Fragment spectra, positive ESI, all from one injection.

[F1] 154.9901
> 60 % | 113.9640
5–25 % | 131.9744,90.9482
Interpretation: Reads as inorganic or metal-containing ion. Estimated probability 0.80. Elutes at 4.5 min.

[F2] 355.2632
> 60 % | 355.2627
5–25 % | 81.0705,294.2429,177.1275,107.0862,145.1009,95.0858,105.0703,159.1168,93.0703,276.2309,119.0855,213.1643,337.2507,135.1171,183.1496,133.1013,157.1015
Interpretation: [M+H-2H2O]+ of C24H38O4; a weak lead is CC(CCC(=O)O)C1CCC2C3CC(=O)C4CC(O)CCC4(C)C3CCC12C or something close to it. Estimated probability 0.57. Elutes at 4.5 min.
Fragment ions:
- 81.0705 = C6H9+
- 93.0703 = C7H9+
- 95.0858 = C7H11+
- 105.0703 = C8H9+
- 107.0862 = C8H11+
- 119.0855 = C9H11+
- 145.1009 = C11H13+
- 157.1015 = C12H13+
- 159.1168 = C12H15+
- 177.1275 = C12H17O+
- 213.1643 = C16H21+
- 355.2627 = precursor

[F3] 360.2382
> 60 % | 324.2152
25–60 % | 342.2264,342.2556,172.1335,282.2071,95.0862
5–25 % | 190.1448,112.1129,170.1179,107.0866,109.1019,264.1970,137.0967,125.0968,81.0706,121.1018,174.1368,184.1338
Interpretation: Ion C18H34NO6+, likely [M+H]+ of C18H33NO6; structure open. Estimated probability 0.94. Elutes at 4.5 min.
Fragment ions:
- 81.0706 = C6H9+
- 95.0862 = C7H11+
- 107.0866 = C8H11+
- 109.1019 = C8H13+
- 112.1129 = C7H14N+
- 125.0968 = C8H13O+
- 137.0967 = C9H13O+
- 170.1179 = C9H16NO2+
- 172.1335 = C9H18NO2+
- 184.1338 = C10H18NO2+
- 190.1448 = C9H20NO3+
- 264.1970 = C16H26NO2+
- 282.2071 = C16H28NO3+

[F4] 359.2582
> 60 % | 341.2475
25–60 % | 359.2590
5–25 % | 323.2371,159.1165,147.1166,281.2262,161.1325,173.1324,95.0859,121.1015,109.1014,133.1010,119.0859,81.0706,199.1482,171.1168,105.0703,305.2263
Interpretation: Likely Norcholic acid, CC(CC(=O)O)C1CCC2C3C(O)CC4CC(O)CCC4(C)C3CC(O)C12C (C23H38O5, [M+H-2H2O]+). Likely class: Steroids and steroid derivatives. Estimated probability 0.75. Elutes at 4.6 min.
Fragment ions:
- 81.0706 = C6H9+
- 95.0859 = C7H11+
- 105.0703 = C8H9+
- 109.1014 = C8H13+
- 119.0859 = C9H11+
- 147.1166 = C11H15+
- 159.1165 = C12H15+
- 161.1325 = C12H17+
- 171.1168 = C13H15+
- 173.1324 = C13H17+
- 199.1482 = C15H19+
- 281.2262 = C21H29+
- 305.2263 = C23H29+
- 323.2371 = C23H31O+
- 341.2475 = C23H33O2+
- 359.2590 = precursor
Candidates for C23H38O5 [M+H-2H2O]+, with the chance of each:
- Norcholic acid, CC(CC(=O)O)C1CCC2C3C(O)CC4CC(O)CCC4(C)C3CC(O)C12C, p=0.75
- Noravicholic acid, CC(CC(=O)O)C1C(O)CC2C3C(O)CC4CC(O)CCC4(C)C3CCC21C, p=0.05
- other, p=0.20

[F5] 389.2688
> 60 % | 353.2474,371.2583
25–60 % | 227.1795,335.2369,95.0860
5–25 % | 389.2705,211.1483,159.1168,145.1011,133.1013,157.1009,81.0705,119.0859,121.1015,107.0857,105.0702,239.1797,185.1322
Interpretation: Composition C24H37O4+; not identified further. Likely class: Steroids and steroid derivatives. A better scan would help confirm this. Estimated probability 0.98. Elutes at 4.6 min.
Fragment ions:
- 81.0705 = C6H9+
- 95.0860 = C7H11+
- 105.0702 = C8H9+
- 107.0857 = C8H11+
- 119.0859 = C9H11+
- 145.1011 = C11H13+
- 157.1009 = C12H13+
- 159.1168 = C12H15+
- 185.1322 = C14H17+
- 211.1483 = C16H19+
- 227.1795 = C17H23+
- 239.1797 = C18H23+
- 335.2369 = C24H31O+
- 353.2474 = C24H33O2+
- 371.2583 = C24H35O3+
- 389.2705 = precursor

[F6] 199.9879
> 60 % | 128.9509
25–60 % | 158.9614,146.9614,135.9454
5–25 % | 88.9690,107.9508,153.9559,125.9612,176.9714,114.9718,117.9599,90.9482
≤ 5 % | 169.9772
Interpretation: Reads as inorganic or metal-containing ion. Estimated probability 0.80. Elutes at 4.6 min.

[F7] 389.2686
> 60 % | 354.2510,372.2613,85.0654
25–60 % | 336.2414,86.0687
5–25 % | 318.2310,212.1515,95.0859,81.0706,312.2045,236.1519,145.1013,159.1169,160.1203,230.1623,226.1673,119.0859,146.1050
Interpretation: Composition C24H37O4+; not identified further. Much of the strong signal is not assigned to this ion. Elutes at 4.7 min.

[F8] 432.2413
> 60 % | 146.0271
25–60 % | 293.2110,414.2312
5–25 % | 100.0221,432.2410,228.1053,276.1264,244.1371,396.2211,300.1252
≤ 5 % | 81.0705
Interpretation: Ion C21H38NO6S+, likely [M+H]+ of C21H37NO6S; structure open. A better scan would help confirm this. Estimated probability 0.81. Elutes at 4.7 min.
Fragment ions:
- 81.0705 = C6H9+
- 100.0221 = C4H6NS+
- 146.0271 = C5H8NO2S+
- 228.1053 = C11H18NO2S+
- 244.1371 = C12H22NO2S+
- 276.1264 = C12H22NO4S+
- 293.2110 = C18H29O3+
- 396.2211 = C21H34NO4S+
- 414.2312 = C21H36NO5S+
- 432.2410 = precursor
Candidates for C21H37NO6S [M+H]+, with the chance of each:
- CCCCCC(O)C(C=CC(=O)CCCCCCCC(=O)O)SCC(N)C(=O)O (in silico), p=0.09
- CCCCCC1OC1C(CC(=O)CCCCCCCC(=O)O)SCC(N)C(=O)O (in silico), p=0.05
- other, p=0.86

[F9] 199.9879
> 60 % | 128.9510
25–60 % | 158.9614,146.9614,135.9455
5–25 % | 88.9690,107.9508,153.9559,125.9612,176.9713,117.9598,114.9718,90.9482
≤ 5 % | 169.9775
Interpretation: Reads as inorganic or metal-containing ion. Estimated probability 0.80. Elutes at 4.7 min.

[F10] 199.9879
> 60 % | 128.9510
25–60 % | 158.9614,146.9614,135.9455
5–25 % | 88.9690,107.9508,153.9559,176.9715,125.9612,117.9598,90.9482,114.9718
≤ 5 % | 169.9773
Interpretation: Reads as inorganic or metal-containing ion. Estimated probability 0.80. Elutes at 4.8 min.

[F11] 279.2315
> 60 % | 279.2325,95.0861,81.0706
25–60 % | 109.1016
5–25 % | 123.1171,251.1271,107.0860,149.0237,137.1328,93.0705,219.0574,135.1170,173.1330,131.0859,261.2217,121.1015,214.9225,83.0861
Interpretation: Likely the lipid FA 18:3 (C18H30O2, [M+H]+). Estimated probability 0.82. Elutes at 4.8 min.
Fragment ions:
- 81.0706 = C6H9+
- 83.0861 = C6H11+
- 93.0705 = C7H9+
- 95.0861 = C7H11+
- 107.0860 = C8H11+
- 109.1016 = C8H13+
- 123.1171 = C9H15+
- 131.0859 = C10H11+
- 137.1328 = C10H17+
- 261.2217 = C18H29O+
- 279.2325 = precursor

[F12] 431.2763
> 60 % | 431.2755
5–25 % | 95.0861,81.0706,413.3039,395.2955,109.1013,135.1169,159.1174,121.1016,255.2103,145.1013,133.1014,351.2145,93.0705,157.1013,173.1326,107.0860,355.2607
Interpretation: Likely Muricholic acid, CC(CCC(=O)O)C1CCC2C3C(O)C(O)C4CC(O)CCC4(C)C3CCC12C or a close isomer (C24H40O5, [M+Na]+). Likely class: Steroids and steroid derivatives. Estimated probability 0.83. Elutes at 4.8 min.
Fragment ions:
- 81.0706 = C6H9+
- 93.0705 = C7H9+
- 95.0861 = C7H11+
- 107.0860 = C8H11+
- 109.1013 = C8H13+
- 145.1013 = C11H13+
- 157.1013 = C12H13+
- 159.1174 = C12H15+
- 173.1326 = C13H17+
- 255.2103 = C19H27+
- 351.2145 = C18H32NaO5+
- 355.2607 = C22H36NaO2+
- 431.2755 = precursor
Candidates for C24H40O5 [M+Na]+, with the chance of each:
- cholic acid, CC(CCC(=O)O)C1CCC2C3C(O)CC4CC(O)CCC4(C)C3CC(O)C12C, p=0.20
- Muricholic acid, CC(CCC(=O)O)C1CCC2C3C(O)C(O)C4CC(O)CCC4(C)C3CCC12C, p=0.12
- 6a,12a-Dihydroxylithocholic acid, CC(CCC(=O)O)C1CCC2C3CC(O)C4CC(O)CCC4(C)C3CC(O)C12C, p=0.10
- 1,3,12-Trihydroxycholan-24-oic acid, CC(CCC(=O)O)C1CCC2C3CCC4CC(O)CC(O)C4(C)C3CC(O)C12C, p=0.09
- Cygnocholic acid, CC(CCC(=O)O)C1CC(O)C2C3C(O)CC4CC(O)CCC4(C)C3CCC12C, p=0.08
- other, p=0.41

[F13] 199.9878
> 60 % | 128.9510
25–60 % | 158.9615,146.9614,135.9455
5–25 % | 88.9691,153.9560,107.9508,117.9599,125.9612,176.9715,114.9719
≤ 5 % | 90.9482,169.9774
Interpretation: Reads as inorganic or metal-containing ion. Estimated probability 0.80. Elutes at 4.9 min.

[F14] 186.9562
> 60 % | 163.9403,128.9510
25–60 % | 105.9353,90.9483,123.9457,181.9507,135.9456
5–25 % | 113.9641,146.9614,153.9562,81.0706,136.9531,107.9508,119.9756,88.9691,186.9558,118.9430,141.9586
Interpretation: Reads as inorganic or metal-containing ion. Estimated probability 0.80. Elutes at 4.9 min.

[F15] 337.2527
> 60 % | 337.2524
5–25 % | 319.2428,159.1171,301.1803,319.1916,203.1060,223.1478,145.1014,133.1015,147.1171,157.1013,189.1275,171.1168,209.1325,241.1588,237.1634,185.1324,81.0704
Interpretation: Composition C24H33O+; not identified further. A better scan would help confirm this. Estimated probability 0.91. Elutes at 5.0 min.
Fragment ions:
- 81.0704 = C6H9+
- 145.1014 = C11H13+
- 147.1171 = C11H15+
- 157.1013 = C12H13+
- 159.1171 = C12H15+
- 171.1168 = C13H15+
- 185.1324 = C14H17+
- 189.1275 = C13H17O+
- 209.1325 = C16H17+
- 223.1478 = C17H19+
- 237.1634 = C18H21+
- 241.1588 = C17H21O+
- 319.2428 = C24H31+
- 337.2524 = precursor
Candidates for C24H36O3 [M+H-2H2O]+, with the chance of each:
- CC(CCC=O)C1CCC2C3C(=O)CC4CC(=O)CCC4(C)C3CCC12C, p=0.12
- CC(CCC(=O)O)C1CCC2C3C(=O)CC4CC=CCC4(C)C3CCC12C (in silico), p=0.09
- other, p=0.79

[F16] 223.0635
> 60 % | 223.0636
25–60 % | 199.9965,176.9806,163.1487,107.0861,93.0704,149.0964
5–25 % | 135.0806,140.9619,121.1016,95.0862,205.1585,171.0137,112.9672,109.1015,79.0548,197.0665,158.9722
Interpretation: Small ions: 135.0806 C9H11O+, 107.0861 C8H11+, 95.0862 C7H11+, 93.0704 C7H9+, 79.0548 C6H7+. No formula scored well. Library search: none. Elutes at 5.0 min.

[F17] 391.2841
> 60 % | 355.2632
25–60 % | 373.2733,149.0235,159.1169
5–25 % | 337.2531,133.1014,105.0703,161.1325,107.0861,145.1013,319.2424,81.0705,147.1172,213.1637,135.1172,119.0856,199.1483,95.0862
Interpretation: Ion C24H39O4+, likely [M+H]+ of C24H38O4; structure open. Likely class: Steroids and steroid derivatives. Estimated probability 0.79. Elutes at 5.0 min.
Fragment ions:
- 81.0705 = C6H9+
- 95.0862 = C7H11+
- 105.0703 = C8H9+
- 107.0861 = C8H11+
- 119.0856 = C9H11+
- 145.1013 = C11H13+
- 147.1172 = C11H15+
- 149.0235 = C8H5O3+
- 159.1169 = C12H15+
- 161.1325 = C12H17+
- 199.1483 = C15H19+
- 213.1637 = C16H21+
- 319.2424 = C24H31+
- 337.2531 = C24H33O+
- 355.2632 = C24H35O2+
Candidates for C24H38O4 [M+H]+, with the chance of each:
- CC(CCC(=O)O)C1CCC2C3CC(=O)C4CC(O)CCC4(C)C3CCC12C, p=0.09
- 3beta,7beta-Dihydroxychol-5-en-24-oic Acid, CC(CCC(=O)O)C1CCC2C3C(O)C=C4CC(O)CCC4(C)C3CCC12C, p=0.05
- other, p=0.86

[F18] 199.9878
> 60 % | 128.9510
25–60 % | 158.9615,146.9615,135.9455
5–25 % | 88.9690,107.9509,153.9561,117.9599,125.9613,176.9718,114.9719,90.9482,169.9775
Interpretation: Reads as inorganic or metal-containing ion. Estimated probability 0.80. Elutes at 5.1 min.

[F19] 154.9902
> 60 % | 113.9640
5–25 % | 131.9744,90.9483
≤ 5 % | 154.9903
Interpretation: Likely iron adduct ion: FeC4H7N2O+. Estimated probability 0.86. Elutes at 5.1 min.

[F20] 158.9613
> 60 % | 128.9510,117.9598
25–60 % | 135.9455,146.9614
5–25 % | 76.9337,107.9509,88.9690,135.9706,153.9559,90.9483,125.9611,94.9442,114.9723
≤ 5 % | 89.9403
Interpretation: Reads as inorganic or metal-containing ion. Estimated probability 0.80. Elutes at 5.1 min.

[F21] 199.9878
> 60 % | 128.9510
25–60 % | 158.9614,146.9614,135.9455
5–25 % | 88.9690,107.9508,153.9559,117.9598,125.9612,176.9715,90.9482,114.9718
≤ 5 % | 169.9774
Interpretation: Reads as inorganic or metal-containing ion. Estimated probability 0.80. Elutes at 5.2 min.

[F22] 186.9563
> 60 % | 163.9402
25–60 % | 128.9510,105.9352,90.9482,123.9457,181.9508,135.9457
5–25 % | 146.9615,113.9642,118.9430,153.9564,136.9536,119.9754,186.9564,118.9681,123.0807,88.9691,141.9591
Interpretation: Reads as inorganic or metal-containing ion. Estimated probability 0.80. Elutes at 5.2 min.

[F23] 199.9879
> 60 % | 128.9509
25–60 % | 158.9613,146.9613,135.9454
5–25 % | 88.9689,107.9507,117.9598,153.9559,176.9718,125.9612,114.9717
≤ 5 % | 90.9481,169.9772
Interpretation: Reads as inorganic or metal-containing ion. Estimated probability 0.80. Elutes at 5.3 min.

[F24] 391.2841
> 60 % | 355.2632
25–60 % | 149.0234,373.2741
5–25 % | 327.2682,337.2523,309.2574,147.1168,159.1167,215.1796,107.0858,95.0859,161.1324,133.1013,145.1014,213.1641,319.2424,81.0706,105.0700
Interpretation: Likely 12-Ketolithocholic acid, CC(CCC(=O)O)C1CCC2C3CCC4CC(O)CCC4(C)C3CC(=O)C12C or a close isomer (C24H38O4, [M+H]+). Likely class: Steroids and steroid derivatives. Estimated probability 0.74. Elutes at 5.3 min.
Fragment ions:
- 81.0706 = C6H9+
- 95.0859 = C7H11+
- 105.0700 = C8H9+
- 107.0858 = C8H11+
- 145.1014 = C11H13+
- 147.1168 = C11H15+
- 149.0234 = C8H5O3+
- 159.1167 = C12H15+
- 161.1324 = C12H17+
- 213.1641 = C16H21+
- 215.1796 = C16H23+
- 309.2574 = C23H33+
- 319.2424 = C24H31+
- 327.2682 = C23H35O+
- 337.2523 = C24H33O+
- 355.2632 = C24H35O2+
- 373.2741 = C24H37O3+
Candidates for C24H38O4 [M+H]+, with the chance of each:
- 12-Ketolithocholic acid, CC(CCC(=O)O)C1CCC2C3CCC4CC(O)CCC4(C)C3CC(=O)C12C, p=0.28
- 3beta-Hydroxy-11-oxo-5beta-cholan-24-oic Acid, CC(CCC(=O)O)C1CCC2C3CCC4CC(O)CCC4(C)C3C(=O)CC12C, p=0.12
- 3alpha,7beta-Dihydroxy-5beta-chol-22-en-24-oic Acid, CC(C=CC(=O)O)C1CCC2C3C(O)CC4CC(O)CCC4(C)C3CCC12C, p=0.06
- 7beta-Hydroxy-12-oxo-5beta-cholan-24-oic Acid, CC(CCC(=O)O)C1CCC2C3C(O)CC4CCCCC4(C)C3CC(=O)C12C, p=0.05
- other, p=0.49

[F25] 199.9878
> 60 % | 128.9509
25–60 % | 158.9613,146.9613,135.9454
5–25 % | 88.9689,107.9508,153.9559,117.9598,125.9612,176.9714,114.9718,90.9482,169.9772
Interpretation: Reads as inorganic or metal-containing ion. Estimated probability 0.80. Elutes at 5.3 min.

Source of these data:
Sample origin: Mus musculus
Mass spectrometer: Q Exactive
Time: day 19
Material: feces
Extract: methanol-water (4:1)
Treatment: iron-supplemented diet (0.6% Fe)
Health: healthy
Diet phase: returned to normal diet
Method: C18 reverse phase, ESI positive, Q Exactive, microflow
Title: 09182020 Mouse diet study microflow
Keywords: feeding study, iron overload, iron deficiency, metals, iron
